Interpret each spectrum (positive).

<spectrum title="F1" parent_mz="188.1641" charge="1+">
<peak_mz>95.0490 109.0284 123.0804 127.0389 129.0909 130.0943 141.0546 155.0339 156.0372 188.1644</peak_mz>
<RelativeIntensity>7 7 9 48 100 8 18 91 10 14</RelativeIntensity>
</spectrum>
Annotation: Likely formula C10H22NO2 ([M]+, ion C10H22NO2+). Some main peaks are unassigned, so the spectrum may be mixed. Retention time: 1.4 min.

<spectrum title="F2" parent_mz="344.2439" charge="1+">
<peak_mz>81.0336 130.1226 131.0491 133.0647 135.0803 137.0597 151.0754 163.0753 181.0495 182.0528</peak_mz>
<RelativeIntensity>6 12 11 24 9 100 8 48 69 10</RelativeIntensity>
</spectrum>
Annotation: Likely formula C18H33NO5 ([M+H]+, ion C18H34NO5+). This scan alone may not settle the call. Confidence 0.85. Retention time: 2.1 min.
Peak formulas, by exact mass: m/z 81.0336 C5H5O+; m/z 130.1226 C7H16NO+; m/z 131.0491 C9H7O+; m/z 133.0647 C9H9O+; m/z 137.0597 C8H9O2+; m/z 151.0754 C9H11O2+ (loss of C9H23NO3); m/z 163.0753 C10H11O2+ (loss of C8H23NO3); m/z 181.0495 C9H9O4+ (loss of C9H25NO)

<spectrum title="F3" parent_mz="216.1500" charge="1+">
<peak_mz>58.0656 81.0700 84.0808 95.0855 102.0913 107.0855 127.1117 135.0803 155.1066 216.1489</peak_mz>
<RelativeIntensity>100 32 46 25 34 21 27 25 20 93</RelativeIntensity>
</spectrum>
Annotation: Small ions: 107.0855 C8H11+, 95.0855 C7H11+, 84.0808 C5H10N+, 81.0700 C6H9+, 58.0656 C3H8N+. Often a marker: 84.0808 (lysine or pipecolate immonium); isomers are possible. Retention time: 2.1 min.

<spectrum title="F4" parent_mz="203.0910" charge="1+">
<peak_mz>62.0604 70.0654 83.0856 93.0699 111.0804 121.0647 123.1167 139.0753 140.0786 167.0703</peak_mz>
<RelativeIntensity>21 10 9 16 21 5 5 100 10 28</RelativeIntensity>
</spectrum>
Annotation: Likely formula C9H14O5 ([M+H]+, ion C9H15O5+). Confidence 0.86. Retention time: 1.5 min.
Peak formulas, by exact mass: m/z 83.0856 C6H11+ (loss of C3H4O5); m/z 93.0699 C7H9+ (loss of C2H6O5); m/z 111.0804 C7H11O+ (loss of C2H4O4); m/z 121.0647 C8H9O+ (loss of CH6O4); m/z 139.0753 C8H11O2+ (loss of CH2O2 + H2O); m/z 167.0703 C9H11O3+ (loss of 2 H2O)

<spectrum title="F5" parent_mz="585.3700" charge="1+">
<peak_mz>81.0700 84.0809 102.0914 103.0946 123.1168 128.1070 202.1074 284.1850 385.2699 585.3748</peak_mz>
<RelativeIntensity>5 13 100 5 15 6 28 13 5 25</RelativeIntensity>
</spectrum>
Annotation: Tentative composition C30H53N2O9+. Confidence 0.69. Retention time: 1.7 min.
Structure candidates for C30H52N2O9 [M+H]+, most likely first: CC1(C)CC(OC(=O)CCC(=O)OC2CC(C)(C)N(CCOC(=O)CCC(=O)O)C(C)(C)C2)CC(C)(C)N1CCO (in silico), p=10%; none of these, p=90%
Peak formulas, by exact mass: m/z 81.0700 C6H9+; m/z 84.0809 C5H10N+; m/z 102.0914 C5H12NO+; m/z 123.1168 C9H15+; m/z 128.1070 C7H14NO+; m/z 202.1074 C9H16NO4+; m/z 284.1850 C15H26NO4+; m/z 385.2699 C20H37N2O5+; m/z 585.3748 precursor

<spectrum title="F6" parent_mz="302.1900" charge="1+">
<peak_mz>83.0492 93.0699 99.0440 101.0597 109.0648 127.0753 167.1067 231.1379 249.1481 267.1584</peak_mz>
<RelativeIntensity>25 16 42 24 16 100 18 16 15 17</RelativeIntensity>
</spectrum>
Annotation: Small ions: 93.0699 C7H9+. Retention time: 2.1 min.

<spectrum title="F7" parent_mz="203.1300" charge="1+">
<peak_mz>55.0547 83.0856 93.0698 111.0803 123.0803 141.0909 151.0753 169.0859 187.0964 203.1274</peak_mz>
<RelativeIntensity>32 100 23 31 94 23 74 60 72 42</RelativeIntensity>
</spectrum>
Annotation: Likely formula C10H18O4 ([M+H]+, ion C10H19O4+). Confidence 0.77. Retention time: 1.6 min.
Peak formulas, by exact mass: m/z 55.0547 C4H7+ (loss of C6H12O4); m/z 83.0856 C6H11+ (loss of C4H8O4); m/z 93.0698 C7H9+ (loss of C3H10O4); m/z 111.0803 C7H11O+ (loss of C3H8O3); m/z 141.0909 C8H13O2+ (loss of C2H6O2); m/z 151.0753 C9H11O2+ (loss of CH8O2); m/z 169.0859 C9H13O3+ (loss of CH6O); m/z 187.0964 C9H15O4+ (loss of CH4); m/z 203.1274 precursor

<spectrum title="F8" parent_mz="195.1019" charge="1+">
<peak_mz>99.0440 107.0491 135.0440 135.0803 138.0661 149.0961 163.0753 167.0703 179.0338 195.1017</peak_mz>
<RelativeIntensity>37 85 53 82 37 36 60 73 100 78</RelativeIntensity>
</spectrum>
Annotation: Likely formula C11H14O3 ([M+H]+, ion C11H15O3+). Confidence 0.78. Retention time: 1.6 min.
Peak formulas, by exact mass: m/z 99.0440 C5H7O2+ (loss of C6H8O); m/z 107.0491 C7H7O+ (loss of C4H8O2); m/z 135.0440 C8H7O2+ (loss of C3H8O); m/z 163.0753 C10H11O2+ (loss of CH4O); m/z 167.0703 C9H11O3+ (loss of C2H4); m/z 195.1017 precursor

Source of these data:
Organism or sample type: Homo sapiens
Acquired on: Q Exactive
Study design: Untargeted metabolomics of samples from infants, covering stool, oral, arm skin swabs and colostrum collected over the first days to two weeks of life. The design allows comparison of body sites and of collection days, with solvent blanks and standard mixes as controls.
Run details: method: C18 reverse phase, positive ESI, Q Exactive; extract: ethanol-water (9:1); material: oral cavity swab; time: day 1
MassIVE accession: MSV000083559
